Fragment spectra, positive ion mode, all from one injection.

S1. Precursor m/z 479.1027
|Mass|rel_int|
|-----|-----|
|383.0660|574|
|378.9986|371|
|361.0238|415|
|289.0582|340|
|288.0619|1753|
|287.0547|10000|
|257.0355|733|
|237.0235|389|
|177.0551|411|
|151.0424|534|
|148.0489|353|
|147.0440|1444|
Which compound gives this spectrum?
Tentative formulas, best first: C16H24N4O9PS+, score 0.13. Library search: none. RT = 3.6 min

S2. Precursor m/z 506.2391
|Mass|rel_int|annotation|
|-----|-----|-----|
|288.0561|521||
|287.0515|2544||
|252.0962|1606||
|251.0927|10000|C13H15O5+|
|207.0673|677|C11H11O4+|
|178.0615|586||
|177.0565|1646|C10H9O3+|
|147.0443|1165|C9H7O2+|
What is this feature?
Tentative composition C26H36NO9+. RT = 3.7 min

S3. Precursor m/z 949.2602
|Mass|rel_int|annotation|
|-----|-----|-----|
|949.2601|1287|C43H49O24+ precursor|
|788.2118|741||
|787.2084|1871||
|450.1119|492||
|449.1091|2175|C21H21O11+|
|288.0597|1591||
|287.0560|10000|C15H11O6+|
Best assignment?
Ion C43H49O24+, likely [M]+ of C43H49O24; structure open. RT = 3.7 min

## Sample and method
Source given for the study: food metagenome
Mass spectrometer: maXis
Material: food
Method: C18 reverse phase, positive ESI, maXis Impact HD
Extract: ethanol-water
Project: GFOP - Food - Plate1-26;28
